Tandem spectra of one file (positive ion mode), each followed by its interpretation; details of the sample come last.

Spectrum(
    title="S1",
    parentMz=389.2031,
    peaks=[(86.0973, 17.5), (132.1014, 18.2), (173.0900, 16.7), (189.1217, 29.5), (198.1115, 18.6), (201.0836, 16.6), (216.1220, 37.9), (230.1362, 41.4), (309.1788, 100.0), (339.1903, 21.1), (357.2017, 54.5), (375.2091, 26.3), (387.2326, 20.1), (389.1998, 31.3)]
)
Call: C16H29N4O7+; most likely C16H28N4O7 as [M+H]+. No structure assigned. This scan alone may not settle the call. (p = 0.79). Retention 1.9 min.
Fragment ions: 86.0973 = C5H12N+; 132.1014 = C6H14NO2+; 173.0900 = C7H13N2O3+; 189.1217 = C8H17N2O3+; 198.1115 = C10H16NO3+; 216.1220 = C10H18NO4+; 389.1998 = C16H29N4O7+ (precursor)

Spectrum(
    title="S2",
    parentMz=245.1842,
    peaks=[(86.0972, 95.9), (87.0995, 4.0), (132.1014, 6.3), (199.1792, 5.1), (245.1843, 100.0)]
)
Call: [M+H]+ of C12H24N2O3; a weak lead is H-Leu-Ile-OH, CCC(C)C(NC(=O)C(N)CC(C)C)C(=O)O or something close to it. (p = 0.52). Retention 2.1 min.
Candidates for C12H24N2O3 [M+H]+, with the chance of each: Isoleucylisoleucine, CCC(C)C(N)C(=O)NC(C(=O)O)C(C)CC 0.06; Leucylleucine, CC(C)CC(N)C(=O)NC(CC(C)C)C(=O)O 0.05; H-Leu-Ile-OH, CCC(C)C(NC(=O)C(N)CC(C)C)C(=O)O 0.05; H-Ile-Leu-OH, CCC(C)C(N)C(=O)NC(CC(C)C)C(=O)O 0.04; none of these 0.80
Fragment ions: 86.0972 = C5H12N+; 132.1014 = C6H14NO2+; 199.1792 = C11H23N2O+ loss of CH2O2; 245.1843 = C12H25N2O3+ (precursor)

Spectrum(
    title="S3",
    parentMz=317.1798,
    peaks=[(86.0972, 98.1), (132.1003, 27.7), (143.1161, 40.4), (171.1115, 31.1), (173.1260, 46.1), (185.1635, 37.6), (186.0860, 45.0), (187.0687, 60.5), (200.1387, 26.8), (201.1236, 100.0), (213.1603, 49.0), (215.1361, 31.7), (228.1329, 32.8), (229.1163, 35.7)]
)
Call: Best ion formula, uncertain: C13H25N4O5+. (p = 0.57). Retention 1.6 min.
Fragment ions: 86.0972 = C5H12N+; 143.1161 = C7H15N2O+; 171.1115 = C8H15N2O2+; 185.1635 = C10H21N2O+; 186.0860 = C7H12N3O3+; 200.1387 = C9H18N3O2+; 201.1236 = C9H17N2O3+; 213.1603 = C11H21N2O2+; 228.1329 = C10H18N3O3+ loss of C3H7NO2; 229.1163 = C10H17N2O4+ loss of C3H8N2O

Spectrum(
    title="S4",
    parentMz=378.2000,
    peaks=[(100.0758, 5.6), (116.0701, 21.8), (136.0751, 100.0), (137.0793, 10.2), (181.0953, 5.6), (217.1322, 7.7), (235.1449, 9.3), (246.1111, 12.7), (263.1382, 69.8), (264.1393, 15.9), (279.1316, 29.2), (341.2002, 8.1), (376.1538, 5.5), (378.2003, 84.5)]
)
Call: [M+H]+ of C19H27N3O5; a weak lead is Val-Tyr-Pro, CC(C)C(N)C(=O)NC(Cc1ccc(O)cc1)C(=O)N1CCCC1C(=O)O or something close to it. (p = 0.52). Retention 2.0 min.
Candidates for C19H27N3O5 [M+H]+, with the chance of each: Val-Tyr-Pro, CC(C)C(N)C(=O)NC(Cc1ccc(O)cc1)C(=O)N1CCCC1C(=O)O 0.13; NCCCCC(=O)NC(Cc1ccc(O)cc1)C(=O)N1CCCC1C(=O)O (in silico) 0.11; Tyr-Val-Pro, CC(C)C(NC(=O)C(N)Cc1ccc(O)cc1)C(=O)N1CCCC1C(=O)O 0.07; none of these 0.69
Fragment ions: 100.0758 = C5H10NO+; 116.0701 = C5H10NO2+; 136.0751 = C8H10NO+; 181.0953 = C9H13N2O2+; 217.1322 = C13H17N2O+; 235.1449 = C13H19N2O2+; 246.1111 = C14H16NO3+; 263.1382 = C14H19N2O3+; 279.1316 = C14H19N2O4+ loss of C5H9NO; 378.2003 = C19H28N3O5+ (precursor)

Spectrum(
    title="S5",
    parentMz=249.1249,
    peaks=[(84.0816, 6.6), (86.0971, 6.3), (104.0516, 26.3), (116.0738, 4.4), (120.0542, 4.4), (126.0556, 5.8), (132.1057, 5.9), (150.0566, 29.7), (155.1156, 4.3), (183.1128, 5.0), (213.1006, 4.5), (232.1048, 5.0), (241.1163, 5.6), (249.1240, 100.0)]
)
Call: [M+H]+ of C10H20N2O3S; a weak lead is met-val, CSCCC(N)C(=O)NC(C(=O)O)C(C)C or something close to it. This scan alone may not settle the call. (p = 0.53). Retention 1.6 min.
Candidates for C10H20N2O3S [M+H]+, with the chance of each: met-val, CSCCC(N)C(=O)NC(C(=O)O)C(C)C 0.32; none of these 0.68
Fragment ions: 84.0816 = C5H10N+; 86.0971 = C5H12N+; 104.0516 = C4H10NS+; 126.0556 = C6H8NO2+; 150.0566 = C5H12NO2S+ loss of C5H9NO; 183.1128 = C9H15N2O2+ loss of CH6OS; 249.1240 = C10H21N2O3S+ (precursor)

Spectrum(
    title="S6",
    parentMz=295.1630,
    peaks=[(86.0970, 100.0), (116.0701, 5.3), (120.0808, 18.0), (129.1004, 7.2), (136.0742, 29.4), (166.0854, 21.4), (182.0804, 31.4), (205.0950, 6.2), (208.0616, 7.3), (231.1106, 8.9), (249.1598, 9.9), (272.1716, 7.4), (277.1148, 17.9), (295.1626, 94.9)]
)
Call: [M+H]+ of C15H22N2O4; a weak lead is H-Leu-Tyr-OH, CC(C)CC(N)C(=O)NC(Cc1ccc(O)cc1)C(=O)O or something close to it. Likely class: Carboxylic acids and derivatives. (p = 0.64). Retention 1.9 min.
Candidates for C15H22N2O4 [M+H]+, with the chance of each: H-Leu-Tyr-OH, CC(C)CC(N)C(=O)NC(Cc1ccc(O)cc1)C(=O)O 0.64; Ile-Tyr, CCC(C)C(N)C(=O)NC(Cc1ccc(O)cc1)C(=O)O 0.12; none of these 0.24
Fragment ions: 86.0970 = C5H12N+; 116.0701 = C5H10NO2+; 120.0808 = C8H10N+; 136.0742 = C8H10NO+; 166.0854 = C9H12NO2+; 182.0804 = C9H12NO3+; 205.0950 = C11H13N2O2+ loss of C4H10O2; 231.1106 = C13H15N2O2+ loss of C2H8O2; 249.1598 = C14H21N2O2+ loss of CH2O2; 295.1626 = C15H23N2O4+ (precursor)

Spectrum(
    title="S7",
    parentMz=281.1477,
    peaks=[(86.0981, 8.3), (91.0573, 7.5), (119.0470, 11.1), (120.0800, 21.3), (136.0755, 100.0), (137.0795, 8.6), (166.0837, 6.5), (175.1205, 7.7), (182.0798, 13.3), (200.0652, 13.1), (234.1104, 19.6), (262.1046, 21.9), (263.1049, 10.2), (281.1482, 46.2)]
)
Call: C14H21N2O4+; most likely C14H20N2O4 as [M+H]+. No structure assigned. (p = 0.88). Retention 1.6 min.
Fragment ions: 120.0800 = C8H10N+; 136.0755 = C8H10NO+; 182.0798 = C9H12NO3+ loss of C5H9NO; 234.1104 = C13H16NO3+ loss of CH5NO; 281.1482 = C14H21N2O4+ (precursor)

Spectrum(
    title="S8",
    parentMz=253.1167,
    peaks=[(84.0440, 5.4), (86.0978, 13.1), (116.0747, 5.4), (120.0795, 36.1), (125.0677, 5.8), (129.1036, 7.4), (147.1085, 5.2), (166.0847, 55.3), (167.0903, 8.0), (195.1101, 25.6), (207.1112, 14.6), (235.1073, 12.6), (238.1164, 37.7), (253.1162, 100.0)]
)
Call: [M+H]+ of C12H16N2O4; a weak lead is Ser-phe, NC(CO)C(=O)NC(Cc1ccccc1)C(=O)O or something close to it. (p = 0.58). Retention 1.7 min.
Candidates for C12H16N2O4 [M+H]+, with the chance of each: Ser-phe, NC(CO)C(=O)NC(Cc1ccccc1)C(=O)O 0.22; none of these 0.78
Fragment ions: 84.0440 = C4H6NO+; 120.0795 = C8H10N+; 166.0847 = C9H12NO2+ loss of C3H5NO2; 207.1112 = C11H15N2O2+ loss of CH2O2; 235.1073 = C12H15N2O3+ loss of H2O; 253.1162 = C12H17N2O4+ (precursor)

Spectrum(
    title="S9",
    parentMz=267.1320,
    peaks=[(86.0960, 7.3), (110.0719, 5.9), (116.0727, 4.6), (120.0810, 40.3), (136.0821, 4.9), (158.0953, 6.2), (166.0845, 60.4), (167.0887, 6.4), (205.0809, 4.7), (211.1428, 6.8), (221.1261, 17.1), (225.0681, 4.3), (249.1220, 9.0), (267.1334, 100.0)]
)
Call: [M+H]+ of C13H18N2O4; a weak lead is H-Thr-Phe-OH, CC(O)C(N)C(=O)NC(Cc1ccccc1)C(=O)O or something close to it. Likely class: Carboxylic acids and derivatives. (p = 0.59). Retention 1.8 min.
Candidates for C13H18N2O4 [M+H]+, with the chance of each: H-Thr-Phe-OH, CC(O)C(N)C(=O)NC(Cc1ccccc1)C(=O)O 0.26; none of these 0.74
Fragment ions: 86.0960 = C5H12N+; 120.0810 = C8H10N+; 158.0953 = C11H12N+; 166.0845 = C9H12NO2+; 211.1428 = C11H19N2O2+ loss of C2O2; 221.1261 = C12H17N2O2+ loss of CH2O2; 249.1220 = C13H17N2O3+ loss of H2O; 267.1334 = C13H19N2O4+ (precursor)

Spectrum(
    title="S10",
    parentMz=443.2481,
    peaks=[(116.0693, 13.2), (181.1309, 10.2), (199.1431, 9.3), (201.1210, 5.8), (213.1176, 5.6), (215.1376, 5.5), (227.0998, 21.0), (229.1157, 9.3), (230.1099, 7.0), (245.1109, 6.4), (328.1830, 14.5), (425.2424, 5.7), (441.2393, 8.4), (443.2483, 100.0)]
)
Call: C20H35N4O7+; most likely C20H34N4O7 as [M+H]+. No structure assigned. (p = 0.78). Retention 2.0 min.
Fragment ions: 116.0693 = C5H10NO2+; 199.1431 = C10H19N2O2+; 201.1210 = C9H17N2O3+; 213.1176 = C5H17N4O5+; 215.1376 = C10H19N2O3+; 229.1157 = C10H17N2O4+; 245.1109 = C10H17N2O5+; 328.1830 = C15H26N3O5+; 443.2483 = C20H35N4O7+ (precursor)

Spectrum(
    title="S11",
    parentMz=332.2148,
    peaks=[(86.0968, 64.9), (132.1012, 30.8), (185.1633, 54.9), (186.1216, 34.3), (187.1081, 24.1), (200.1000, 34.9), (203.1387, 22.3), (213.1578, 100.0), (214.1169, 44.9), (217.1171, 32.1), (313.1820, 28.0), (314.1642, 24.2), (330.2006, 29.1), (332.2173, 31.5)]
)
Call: Best ion formula, uncertain: C15H30N3O5+. (p = 0.59). Retention 1.8 min.
Fragment ions: 86.0968 = C5H12N+; 132.1012 = C6H14NO2+; 185.1633 = C10H21N2O+; 186.1216 = C8H16N3O2+; 187.1081 = C8H15N2O3+; 203.1387 = C9H19N2O3+; 213.1578 = C11H21N2O2+; 214.1169 = C9H16N3O3+; 217.1171 = C9H17N2O4+; 332.2173 = C15H30N3O5+ (precursor)

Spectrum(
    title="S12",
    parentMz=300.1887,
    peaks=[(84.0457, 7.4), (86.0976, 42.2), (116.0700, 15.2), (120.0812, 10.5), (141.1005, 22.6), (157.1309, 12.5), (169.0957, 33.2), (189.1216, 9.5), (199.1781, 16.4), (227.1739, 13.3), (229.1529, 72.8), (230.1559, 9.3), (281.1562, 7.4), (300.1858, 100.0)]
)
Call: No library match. Formula: undetermined. Low-mass fragments fit 116.0700 C5H10NO2+. Retention 2.0 min.

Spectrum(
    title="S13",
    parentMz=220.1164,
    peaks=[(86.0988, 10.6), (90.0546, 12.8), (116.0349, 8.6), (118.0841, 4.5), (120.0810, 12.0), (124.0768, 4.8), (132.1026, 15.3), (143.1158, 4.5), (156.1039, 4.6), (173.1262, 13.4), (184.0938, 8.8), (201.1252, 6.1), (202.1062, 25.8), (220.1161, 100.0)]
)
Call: C9H18NO5+; most likely C9H17NO5 as [M+H]+. No structure assigned. Retention 1.7 min.

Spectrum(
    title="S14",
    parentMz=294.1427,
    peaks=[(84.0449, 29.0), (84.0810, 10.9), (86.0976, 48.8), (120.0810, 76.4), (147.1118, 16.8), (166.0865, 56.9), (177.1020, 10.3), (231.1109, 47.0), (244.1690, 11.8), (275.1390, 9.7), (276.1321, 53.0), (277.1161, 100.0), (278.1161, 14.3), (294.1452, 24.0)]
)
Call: C14H20N3O4+; most likely C14H19N3O4 as [M+H]+. No structure assigned. This scan alone may not settle the call. (p = 0.75). Retention 1.8 min.
Candidates for C14H19N3O4 [M+H]+, with the chance of each: Gln-Phe, NC(=O)CCC(N)C(=O)NC(Cc1ccccc1)C(=O)O 0.12; Phe-Gln, NC(=O)CCC(NC(=O)C(N)Cc1ccccc1)C(=O)O 0.03; none of these 0.85
Fragment ions: 84.0449 = C4H6NO+; 84.0810 = C5H10N+; 120.0810 = C8H10N+; 147.1118 = C6H15N2O2+; 166.0865 = C9H12NO2+; 177.1020 = C10H13N2O+; 231.1109 = C13H15N2O2+ loss of CH5NO2; 276.1321 = C14H18N3O3+ loss of H2O; 277.1161 = C14H17N2O4+ loss of NH3; 294.1452 = C14H20N3O4+ (precursor)

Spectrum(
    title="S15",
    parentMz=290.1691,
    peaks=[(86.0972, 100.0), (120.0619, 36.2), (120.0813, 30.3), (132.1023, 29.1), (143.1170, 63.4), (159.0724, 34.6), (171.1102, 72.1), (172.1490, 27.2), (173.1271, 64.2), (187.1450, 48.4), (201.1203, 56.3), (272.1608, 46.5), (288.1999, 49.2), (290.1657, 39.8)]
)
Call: Best ion formula, uncertain: C12H24N3O5+. Retention 1.6 min.

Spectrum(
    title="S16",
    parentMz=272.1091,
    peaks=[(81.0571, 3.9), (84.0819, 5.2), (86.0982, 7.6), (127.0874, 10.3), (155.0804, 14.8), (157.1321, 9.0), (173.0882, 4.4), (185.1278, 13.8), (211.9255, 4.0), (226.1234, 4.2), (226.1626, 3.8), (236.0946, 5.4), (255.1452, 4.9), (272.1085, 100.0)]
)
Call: Best ion formula, uncertain: C10H19NNaO6+. This ion alone may not settle the call. Retention 1.5 min.

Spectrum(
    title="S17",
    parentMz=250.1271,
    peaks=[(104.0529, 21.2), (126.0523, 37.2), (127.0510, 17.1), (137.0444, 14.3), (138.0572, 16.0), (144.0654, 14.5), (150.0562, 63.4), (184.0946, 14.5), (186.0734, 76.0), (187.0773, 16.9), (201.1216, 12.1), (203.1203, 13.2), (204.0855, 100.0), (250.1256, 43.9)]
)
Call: Best ion formula, uncertain: C10H20NO6+. Retention 1.5 min.

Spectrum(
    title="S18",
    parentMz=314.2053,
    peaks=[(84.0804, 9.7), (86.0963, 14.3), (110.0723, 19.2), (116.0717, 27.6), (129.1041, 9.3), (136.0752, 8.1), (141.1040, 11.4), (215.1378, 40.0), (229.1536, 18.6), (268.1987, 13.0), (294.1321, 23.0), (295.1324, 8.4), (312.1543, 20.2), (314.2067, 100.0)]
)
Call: Best ion formula, uncertain: C15H28N3O4+. (p = 0.61). Retention 1.9 min.
Fragment ions: 84.0804 = C5H10N+; 86.0963 = C5H12N+; 136.0752 = C8H10NO+; 215.1378 = C10H19N2O3+ loss of C5H9NO; 229.1536 = C11H21N2O3+ loss of C4H7NO; 268.1987 = C14H26N3O2+ loss of CH2O2; 314.2067 = C15H28N3O4+ (precursor)

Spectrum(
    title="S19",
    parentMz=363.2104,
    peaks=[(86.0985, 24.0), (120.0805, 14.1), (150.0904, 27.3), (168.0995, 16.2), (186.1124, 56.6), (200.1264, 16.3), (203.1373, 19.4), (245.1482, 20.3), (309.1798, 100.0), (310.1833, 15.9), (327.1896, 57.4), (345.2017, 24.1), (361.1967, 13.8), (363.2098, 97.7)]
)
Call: C16H31N2O7+; most likely C16H30N2O7 as [M+H]+. No structure assigned. (p = 0.73). Retention 2.0 min.
Fragment ions: 120.0805 = C8H10N+; 150.0904 = C9H12NO+; 186.1124 = C9H16NO3+; 200.1264 = C10H18NO3+; 203.1373 = C9H19N2O3+; 245.1482 = C11H21N2O4+; 309.1798 = C16H25N2O4+ loss of 3 H2O; 327.1896 = C16H27N2O5+ loss of 2 H2O; 345.2017 = C16H29N2O6+ loss of H2O; 363.2098 = C16H31N2O7+ (precursor)

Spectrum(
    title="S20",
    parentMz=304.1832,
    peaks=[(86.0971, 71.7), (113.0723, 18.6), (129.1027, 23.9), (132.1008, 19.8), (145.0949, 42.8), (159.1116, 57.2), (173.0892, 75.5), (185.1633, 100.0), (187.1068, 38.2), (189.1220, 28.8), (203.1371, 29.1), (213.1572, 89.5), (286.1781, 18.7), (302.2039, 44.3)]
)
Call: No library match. Formula: undetermined. Low-mass fragments fit 86.0971 C5H12N+. Possible markers: 86.0971 (leucine or isoleucine immonium). Retention 1.9 min.

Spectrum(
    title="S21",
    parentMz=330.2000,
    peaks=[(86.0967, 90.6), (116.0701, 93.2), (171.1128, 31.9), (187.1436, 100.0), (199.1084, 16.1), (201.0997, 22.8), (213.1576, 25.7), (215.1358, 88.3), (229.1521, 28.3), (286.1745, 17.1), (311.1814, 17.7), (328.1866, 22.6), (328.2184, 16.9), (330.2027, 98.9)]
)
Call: C15H28N3O5+; most likely C15H27N3O5 as [M+H]+. No structure assigned. Likely class: Carboxylic acids and derivatives. (p = 1.00). Retention 2.1 min.
Candidates for C15H27N3O5 [M+H]+, with the chance of each: Thr-Leu-Pro, CC(C)CC(NC(=O)C(N)C(C)O)C(=O)N1CCCC1C(=O)O 0.08; Thr-Ile-Pro, CCC(C)C(NC(=O)C(N)C(C)O)C(=O)N1CCCC1C(=O)O 0.06; none of these 0.86
Fragment ions: 86.0967 = C5H12N+; 116.0701 = C5H10NO2+; 171.1128 = C8H15N2O2+; 187.1436 = C9H19N2O2+; 199.1084 = C9H15N2O3+; 213.1576 = C11H21N2O2+; 229.1521 = C11H21N2O3+; 286.1745 = C13H24N3O4+ loss of C2H4O; 311.1814 = C15H25N3O4+•; 330.2027 = C15H28N3O5+ (precursor)

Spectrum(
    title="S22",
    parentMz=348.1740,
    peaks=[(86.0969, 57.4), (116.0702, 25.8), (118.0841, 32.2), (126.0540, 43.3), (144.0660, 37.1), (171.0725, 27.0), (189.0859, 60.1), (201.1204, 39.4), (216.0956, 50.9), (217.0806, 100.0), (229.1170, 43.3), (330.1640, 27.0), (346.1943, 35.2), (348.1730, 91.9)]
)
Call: Best ion formula, uncertain: C14H26N3O7+. (p = 0.57). Retention 1.8 min.
Candidates for C14H25N3O7 [M+H]+, with the chance of each: Thr-Asp-Ile, CCC(C)C(NC(=O)C(CC(=O)O)NC(=O)C(N)C(C)O)C(=O)O 0.10; Leu-Asp-Thr, CC(C)CC(N)C(=O)NC(CC(=O)O)C(=O)NC(C(=O)O)C(C)O 0.08; Ile-Asp-Thr, CCC(C)C(N)C(=O)NC(CC(=O)O)C(=O)NC(C(=O)O)C(C)O 0.06; Thr-Asp-Leu, CC(C)CC(NC(=O)C(CC(=O)O)NC(=O)C(N)C(C)O)C(=O)O 0.04; Ser-Glu-Ile, CCC(C)C(NC(=O)C(CCC(=O)O)NC(=O)C(N)CO)C(=O)O 0.04; none of these 0.68
Fragment ions: 86.0969 = C5H12N+; 116.0702 = C5H10NO2+; 126.0540 = C6H8NO2+; 144.0660 = C6H10NO3+; 189.0859 = C7H13N2O4+; 216.0956 = C8H14N3O4+; 217.0806 = C8H13N2O5+; 229.1170 = C10H17N2O4+; 330.1640 = C14H24N3O6+ loss of H2O; 348.1730 = C14H26N3O7+ (precursor)

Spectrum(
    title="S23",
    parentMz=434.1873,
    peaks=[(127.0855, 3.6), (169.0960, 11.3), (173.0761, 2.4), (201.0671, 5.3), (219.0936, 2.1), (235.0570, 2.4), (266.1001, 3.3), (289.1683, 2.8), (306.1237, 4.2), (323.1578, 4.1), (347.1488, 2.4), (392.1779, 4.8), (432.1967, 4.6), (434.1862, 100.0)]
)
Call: C17H32N5O4S2+; most likely C17H31N5O4S2 as [M+H]+. No structure assigned. This scan alone may not settle the call. (p = 0.80). Retention 1.6 min.
Fragment ions: 127.0855 = C6H11N2O+; 169.0960 = C8H13N2O2+; 219.0936 = C12H15N2S+; 289.1683 = C12H25N4O2S+; 392.1779 = C15H30N5O3S2+ loss of C2H2O; 434.1862 = C17H32N5O4S2+ (precursor)

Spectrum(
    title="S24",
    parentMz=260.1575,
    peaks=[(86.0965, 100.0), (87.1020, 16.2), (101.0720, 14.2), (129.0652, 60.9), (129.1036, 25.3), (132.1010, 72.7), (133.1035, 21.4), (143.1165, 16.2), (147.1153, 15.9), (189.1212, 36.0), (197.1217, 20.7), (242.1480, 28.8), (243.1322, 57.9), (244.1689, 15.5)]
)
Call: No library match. Candidate ion formulas, none certain: C11H22N3O4+ (49% of fragment height). Top candidate: [M+H]+ of C11H21N3O4. Under C11H22N3O4+: fragment formulas: 243.1322 C11H19N2O4+, 242.1480 C11H20N3O3+, 189.1212 C8H17N2O3+, 143.1165 C7H15N2O+, 132.1010 C6H14NO2+, 129.0652 C5H9N2O2+, 86.0965 C5H12N+. Neutral losses: NH3 to 243.1322, H2O to 242.1480. Retention 1.8 min.

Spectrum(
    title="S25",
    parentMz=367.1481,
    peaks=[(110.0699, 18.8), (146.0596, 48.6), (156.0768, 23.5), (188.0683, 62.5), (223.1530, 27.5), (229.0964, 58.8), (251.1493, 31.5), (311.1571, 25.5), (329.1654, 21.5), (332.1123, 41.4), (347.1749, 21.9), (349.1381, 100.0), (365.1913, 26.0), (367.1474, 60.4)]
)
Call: [M+H]+ of C17H22N2O7; a weak lead is 1-beta-D-Glucopyranosyl-L-tryptophan, NC(Cc1cn(C2OC(CO)C(O)C(O)C2O)c2ccccc12)C(=O)O or something close to it. (p = 0.65). Retention 1.8 min.
Candidates for C17H22N2O7 [M+H]+, with the chance of each: 1-beta-D-Glucopyranosyl-L-tryptophan, NC(Cc1cn(C2OC(CO)C(O)C(O)C2O)c2ccccc12)C(=O)O 0.16; Tryptophan 2-C-mannoside, NC(Cc1c(C2OC(CO)C(O)C(O)C2O)[nH]c2ccccc12)C(=O)O 0.04; none of these 0.80
Fragment ions: 146.0596 = C9H8NO+; 229.0964 = C13H13N2O2+; 311.1571 = C15H23N2O5+ loss of C2O2; 332.1123 = C17H18NO6+ loss of H2O + NH3; 349.1381 = C17H21N2O6+ loss of H2O; 367.1474 = C17H23N2O7+ (precursor)

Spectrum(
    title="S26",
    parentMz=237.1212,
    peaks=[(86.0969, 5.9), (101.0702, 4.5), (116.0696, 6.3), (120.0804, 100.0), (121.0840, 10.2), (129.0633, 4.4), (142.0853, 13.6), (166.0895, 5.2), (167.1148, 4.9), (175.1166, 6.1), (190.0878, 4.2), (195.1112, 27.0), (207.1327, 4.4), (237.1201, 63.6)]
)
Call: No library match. Candidate ion formulas, none certain: C12H17N2O3+ (53% of fragment height). Neutral losses: C2H2O to 195.1112. Low-mass fragments fit 120.0804 C8H10N+, 116.0696 C5H10NO2+, 86.0969 C5H12N+. Possible markers: 120.0804 (phenylalanine immonium). Retention 1.7 min.

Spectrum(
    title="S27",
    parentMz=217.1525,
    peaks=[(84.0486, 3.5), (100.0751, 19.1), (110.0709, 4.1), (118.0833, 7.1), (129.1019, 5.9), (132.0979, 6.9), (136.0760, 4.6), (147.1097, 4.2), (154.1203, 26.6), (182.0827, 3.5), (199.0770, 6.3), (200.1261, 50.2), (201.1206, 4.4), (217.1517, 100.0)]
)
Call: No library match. Formula: undetermined. Neutral losses: NH3 to 200.1261. Retention 1.6 min.

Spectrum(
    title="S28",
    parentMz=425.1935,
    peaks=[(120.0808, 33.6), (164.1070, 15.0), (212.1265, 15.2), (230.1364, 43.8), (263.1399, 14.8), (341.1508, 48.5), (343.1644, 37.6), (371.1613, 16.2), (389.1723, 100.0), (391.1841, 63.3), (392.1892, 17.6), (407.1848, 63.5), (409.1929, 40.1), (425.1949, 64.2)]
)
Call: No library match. Formula: undetermined. Neutral losses: H2O to 407.1848, 2 H2O to 389.1723, 3 H2O to 371.1613, C6H10O5 to 263.1399. Low-mass fragments fit 164.1070 C10H14NO+, 120.0808 C8H10N+. Possible markers: 120.0808 (phenylalanine immonium). Retention 2.0 min.

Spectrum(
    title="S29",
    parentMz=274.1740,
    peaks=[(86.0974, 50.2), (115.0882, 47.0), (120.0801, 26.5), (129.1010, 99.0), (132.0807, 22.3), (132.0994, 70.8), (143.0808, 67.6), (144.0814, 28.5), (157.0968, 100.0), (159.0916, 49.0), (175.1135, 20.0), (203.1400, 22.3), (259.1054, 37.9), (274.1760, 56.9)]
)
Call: C12H24N3O4+; most likely C12H23N3O4 as [M+H]+. No structure assigned. This scan alone may not settle the call. (p = 0.74). Retention 1.8 min.
Candidates for C12H23N3O4 [M+H]+, with the chance of each: Ala-Ala-Leu, CC(C)CC(NC(=O)C(C)NC(=O)C(C)N)C(=O)O 0.25; Ala-Ala-Ile, CCC(C)C(NC(=O)C(C)NC(=O)C(C)N)C(=O)O 0.06; none of these 0.69
Fragment ions: 120.0801 = C8H10N+; 129.1010 = C6H13N2O+; 132.0807 = C9H10N+; 143.0808 = C6H11N2O2+; 157.0968 = C7H13N2O2+; 159.0916 = C10H11N2+; 203.1400 = C12H17N3+•; 274.1760 = C12H24N3O4+ (precursor)

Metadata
Species: Mus musculus
Acquired on: maXis
Preparation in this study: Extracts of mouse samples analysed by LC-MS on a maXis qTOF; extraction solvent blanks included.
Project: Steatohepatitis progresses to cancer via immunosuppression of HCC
Tags: HCC, NAFLD, NASH
